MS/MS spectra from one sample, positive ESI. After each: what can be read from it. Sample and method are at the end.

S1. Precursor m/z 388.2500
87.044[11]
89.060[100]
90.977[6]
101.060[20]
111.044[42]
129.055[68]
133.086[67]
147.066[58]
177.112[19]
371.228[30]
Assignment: Tentative formulas, best first: C20H38NO4S+ (score 0.12, explains 72%). It comes off at 0.6 min.

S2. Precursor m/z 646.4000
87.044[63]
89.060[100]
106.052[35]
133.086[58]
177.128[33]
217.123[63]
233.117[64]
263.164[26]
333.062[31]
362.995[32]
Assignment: Unknown. It comes off at 0.3 min.

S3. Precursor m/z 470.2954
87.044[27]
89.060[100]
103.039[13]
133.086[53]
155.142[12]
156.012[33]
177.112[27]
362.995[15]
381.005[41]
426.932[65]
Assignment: C21H44NO10+; most likely C21H40O10 as [M+NH4]+. No structure assigned. It comes off at 0.3 min.
Peak formulas, by exact mass: 177.112: C8H17O4+ | 155.142: C10H19O+ | 133.086: C6H13O3+ | 103.039: C4H7O3+ | 89.060: C4H9O2+ | 87.044: C4H7O2+
Structure candidates for C21H40O10 [M+NH4]+, most likely first: C#CCOCCOCCOCCOCCOCCOCCOCCOCCOCCO: 0.38 | something else: 0.62

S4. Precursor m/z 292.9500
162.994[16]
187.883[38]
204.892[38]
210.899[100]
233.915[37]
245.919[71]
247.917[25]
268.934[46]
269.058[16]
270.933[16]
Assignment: Likely inorganic or metal-containing ion. It comes off at 0.6 min.

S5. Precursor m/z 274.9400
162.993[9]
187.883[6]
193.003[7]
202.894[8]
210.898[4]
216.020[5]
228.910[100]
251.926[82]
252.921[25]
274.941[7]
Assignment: Likely inorganic or metal-containing ion. It comes off at 0.7 min.

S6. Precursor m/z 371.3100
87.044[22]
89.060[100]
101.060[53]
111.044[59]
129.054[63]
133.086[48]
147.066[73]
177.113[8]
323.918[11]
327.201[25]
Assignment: Unassigned. It comes off at 0.6 min.

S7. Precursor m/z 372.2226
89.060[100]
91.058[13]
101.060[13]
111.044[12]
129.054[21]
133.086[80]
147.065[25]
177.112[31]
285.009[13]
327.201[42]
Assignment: C15H34NO9+; most likely C15H30O9 as [M+NH4]+. No structure assigned. A better scan would help confirm this. It comes off at 0.4 min.
Peak formulas, by exact mass: 327.201: C14H31O8+ loss of CH3NO | 177.112: C8H17O4+ | 147.065: C6H11O4+ | 133.086: C6H13O3+ | 129.054: C6H9O3+ | 111.044: C6H7O2+ | 101.060: C5H9O2+ | 89.060: C4H9O2+
Structure candidates for C15H30O9 [M+NH4]+, most likely first: O=C(O)CCOCCOCCOCCOCCOCCOCCO: 0.35 | COC(=O)COCCOCCOCCOCCOCCOCCO: 0.07 | something else: 0.58

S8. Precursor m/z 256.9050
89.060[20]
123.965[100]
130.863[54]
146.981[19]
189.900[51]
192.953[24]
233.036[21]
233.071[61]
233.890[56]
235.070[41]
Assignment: Likely inorganic or metal-containing ion. It comes off at 0.6 min.

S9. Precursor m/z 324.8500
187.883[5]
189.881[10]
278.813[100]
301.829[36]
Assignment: Likely inorganic or metal-containing ion. It comes off at 0.6 min.

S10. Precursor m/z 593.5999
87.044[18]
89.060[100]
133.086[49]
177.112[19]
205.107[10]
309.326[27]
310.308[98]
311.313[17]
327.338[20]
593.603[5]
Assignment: Composition C38H77N2O2+; not identified further. A better scan would help confirm this. It comes off at 0.7 min.

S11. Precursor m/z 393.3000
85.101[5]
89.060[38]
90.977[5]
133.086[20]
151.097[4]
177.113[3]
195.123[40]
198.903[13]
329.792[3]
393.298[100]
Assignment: Unassigned. It comes off at 0.5 min.

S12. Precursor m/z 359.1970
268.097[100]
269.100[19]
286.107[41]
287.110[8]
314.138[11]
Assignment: Ion formula probably C20H27N2O4+. Some main peaks are unassigned, so the spectrum may be mixed. It comes off at 0.3 min.

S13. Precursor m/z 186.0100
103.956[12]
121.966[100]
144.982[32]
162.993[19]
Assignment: Likely inorganic or metal-containing ion. It comes off at 0.7 min.

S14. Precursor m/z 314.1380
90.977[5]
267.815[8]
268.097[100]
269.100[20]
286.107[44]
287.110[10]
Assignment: Tentative formulas, best first: C18H20NO4+ (score 0.27, explains 37%). Losses from the precursor: C2H4 to 286.107, C2H6O to 268.097. It comes off at 0.4 min.

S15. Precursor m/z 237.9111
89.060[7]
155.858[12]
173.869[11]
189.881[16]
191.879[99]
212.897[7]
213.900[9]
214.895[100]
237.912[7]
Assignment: Likely inorganic or metal-containing ion. It comes off at 0.6 min.

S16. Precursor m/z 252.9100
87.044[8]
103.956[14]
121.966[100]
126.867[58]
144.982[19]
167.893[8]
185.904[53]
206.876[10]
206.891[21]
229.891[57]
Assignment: Likely inorganic or metal-containing ion. It comes off at 0.5 min.

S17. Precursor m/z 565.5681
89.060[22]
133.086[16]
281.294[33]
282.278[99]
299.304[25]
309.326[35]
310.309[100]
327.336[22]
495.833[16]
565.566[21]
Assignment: [M+H]+ of C36H72N2O2; a weak lead is N-[2-(hexadecanoylamino)ethyl]octadecanamide, CCCCCCCCCCCCCCCCCC(=O)NCCNC(=O)CCCCCCCCCCCCCCC or something close to it. It comes off at 0.6 min.
Peak formulas, by exact mass: 565.566: C36H73N2O2+ precursor | 327.336: C20H43N2O+ | 310.309: C20H40NO+ | 309.326: C20H41N2+ | 282.278: C18H36NO+ | 281.294: C18H37N2+
Structure candidates for C36H72N2O2 [M+H]+, most likely first: N-[2-(hexadecanoylamino)ethyl]octadecanamide, CCCCCCCCCCCCCCCCCC(=O)NCCNC(=O)CCCCCCCCCCCCCCC: 0.42 | something else: 0.58

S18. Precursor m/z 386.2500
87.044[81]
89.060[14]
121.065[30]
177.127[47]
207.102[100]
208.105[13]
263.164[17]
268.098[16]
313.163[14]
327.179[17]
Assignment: Unknown. It comes off at 0.4 min.

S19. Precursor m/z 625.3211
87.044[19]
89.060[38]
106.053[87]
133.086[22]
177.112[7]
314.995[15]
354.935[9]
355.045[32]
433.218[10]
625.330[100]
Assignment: No confident match or formula. It comes off at 0.3 min.

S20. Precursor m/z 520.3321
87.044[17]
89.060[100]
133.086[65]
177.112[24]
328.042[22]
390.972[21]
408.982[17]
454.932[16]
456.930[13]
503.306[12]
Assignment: Ion formula probably C22H50NO12+. The call may need more than this one scan. It comes off at 0.3 min.
Peak formulas, by exact mass: 503.306: C22H47O12+ loss of NH3 | 177.112: C8H17O4+ | 133.086: C6H13O3+ | 89.060: C4H9O2+ | 87.044: C4H7O2+
Structure candidates for C22H46O12 [M+NH4]+, most likely first: undecaethylene glycol, OCCOCCOCCOCCOCCOCCOCCOCCOCCOCCOCCO: 0.44 | something else: 0.56

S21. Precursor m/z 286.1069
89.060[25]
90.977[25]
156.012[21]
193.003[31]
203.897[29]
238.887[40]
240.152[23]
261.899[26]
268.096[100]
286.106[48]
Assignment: C16H16NO4+; most likely C16H15NO4 as [M+H]+. No structure assigned. Some main peaks are unassigned, so the spectrum may be mixed. It comes off at 0.3 min.

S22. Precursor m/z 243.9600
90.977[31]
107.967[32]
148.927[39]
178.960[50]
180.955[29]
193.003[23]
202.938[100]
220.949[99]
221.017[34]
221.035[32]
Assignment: Likely inorganic or metal-containing ion. It comes off at 0.4 min.

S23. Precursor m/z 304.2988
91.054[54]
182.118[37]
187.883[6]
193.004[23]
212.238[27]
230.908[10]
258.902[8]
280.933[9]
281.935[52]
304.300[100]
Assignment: [M]+ of C21H38N; probably Benzododecinium, CCCCCCCCCCCC[N+](C)(C)Cc1ccccc1 or a near isomer. It comes off at 0.7 min.

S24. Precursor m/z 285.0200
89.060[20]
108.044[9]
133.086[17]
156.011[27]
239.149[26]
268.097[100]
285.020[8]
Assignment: Ion formula probably C10H10ClN4O2S+. Some main peaks are unassigned, so the spectrum may be mixed. It comes off at 0.3 min.

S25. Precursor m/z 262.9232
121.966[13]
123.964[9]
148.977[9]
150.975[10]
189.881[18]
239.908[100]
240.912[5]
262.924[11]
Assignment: Likely inorganic or metal-containing ion. It comes off at 0.5 min.

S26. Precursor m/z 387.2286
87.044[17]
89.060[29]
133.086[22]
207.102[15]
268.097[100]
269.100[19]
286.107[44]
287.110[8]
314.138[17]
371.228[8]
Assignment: Not annotated. It comes off at 0.3 min.

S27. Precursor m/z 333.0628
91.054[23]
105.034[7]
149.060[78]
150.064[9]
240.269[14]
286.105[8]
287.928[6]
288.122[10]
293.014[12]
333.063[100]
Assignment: [M+Na]+ of C12H14N4O4S, probably Sulfadimethoxine, COc1cc(NS(=O)(=O)c2ccc(N)cc2)nc(OC)n1. This ion alone may not settle the call. It comes off at 0.3 min.
Peak formulas, by exact mass: 333.063: C12H14N4NaO4S+ precursor | 149.060: C9H9O2+ | 105.034: C7H5O+ | 91.054: C7H7+

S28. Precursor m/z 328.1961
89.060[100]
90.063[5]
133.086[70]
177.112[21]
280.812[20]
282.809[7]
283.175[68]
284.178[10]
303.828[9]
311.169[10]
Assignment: [M+NH4]+ of C13H26O8, probably O=COCCOCCOCCOCCOCCOCCO. It comes off at 0.2 min.
Peak formulas, by exact mass: 311.169: C13H27O8+ loss of NH3 | 283.175: C12H27O7+ loss of CH3NO | 177.112: C8H17O4+ (piece *CCOCCOCCOCCO) | 133.086: C6H13O3+ (piece *CCOCCOCCO) | 89.060: C4H9O2+ (piece *CCOCCO)
Structure candidates for C13H26O8 [M+NH4]+, most likely first: O=COCCOCCOCCOCCOCCOCCO: 0.72 | something else: 0.28

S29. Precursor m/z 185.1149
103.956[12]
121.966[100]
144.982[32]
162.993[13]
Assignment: Likely inorganic or metal-containing ion. It comes off at 0.5 min.

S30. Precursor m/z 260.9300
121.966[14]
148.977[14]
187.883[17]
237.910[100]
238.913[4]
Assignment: Likely inorganic or metal-containing ion. It comes off at 0.7 min.

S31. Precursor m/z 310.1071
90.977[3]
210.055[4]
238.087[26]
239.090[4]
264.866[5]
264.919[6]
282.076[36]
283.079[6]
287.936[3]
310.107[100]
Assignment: Tentative formulas, best first: C18H16NO4+ (score 0.25, explains 37%). Losses from the precursor: C2H4 to 282.076. It comes off at 0.4 min.

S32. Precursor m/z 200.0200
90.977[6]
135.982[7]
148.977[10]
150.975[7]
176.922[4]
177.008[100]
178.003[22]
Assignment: Probably not a sample metabolite as such: calcium adduct ion, CaC4H11NO4Na+. It comes off at 0.6 min.

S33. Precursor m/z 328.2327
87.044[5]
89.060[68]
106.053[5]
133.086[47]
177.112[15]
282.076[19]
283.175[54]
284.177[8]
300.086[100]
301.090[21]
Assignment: Ion formula probably C14H34NO7+. The call may need more than this one scan. It comes off at 0.3 min.
Peak formulas, by exact mass: 283.175: C12H27O7+ loss of C2H7N | 177.112: C8H17O4+ | 133.086: C6H13O3+ | 89.060: C4H9O2+ | 87.044: C4H7O2+
Structure candidates for C14H30O7 [M+NH4]+, most likely first: CCC(CO)(CO)COCCOCCOCCOCCO: 0.22 | something else: 0.78

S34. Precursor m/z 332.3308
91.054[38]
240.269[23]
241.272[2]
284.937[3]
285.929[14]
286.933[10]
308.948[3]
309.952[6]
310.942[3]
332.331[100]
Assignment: [M]+ of C23H42N; a weak lead is Benzyl-dimethyl-tetradecylammonium, CCCCCCCCCCCCCC[N+](C)(C)Cc1ccccc1 or something close to it. A better scan would help confirm this. It comes off at 0.4 min.
Peak formulas, by exact mass: 332.331: C23H42N+ precursor | 240.269: C16H34N+ loss of C7H8 | 91.054: C7H7+
Structure candidates, most likely first: Benzyl-dimethyl-tetradecylammonium, CCCCCCCCCCCCCC[N+](C)(C)Cc1ccccc1 as [M]+: 0.35 | Piptamine(antibiotic), CCCCCCCCCCCCCCCN(C)Cc1ccccc1 as [M+H]+: 0.05 | N-benzylhexadecan-1-amine, CCCCCCCCCCCCCCCCNCc1ccccc1 as [M+H]+: 0.05 | something else: 0.55

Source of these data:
Acquired on: Q Exactive
Study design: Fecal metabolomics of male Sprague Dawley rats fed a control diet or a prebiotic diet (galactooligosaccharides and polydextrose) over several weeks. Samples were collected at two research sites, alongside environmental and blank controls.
Run type: blank
Title: ONR RatStudy
Keywords: Sleep Deprivation
Repository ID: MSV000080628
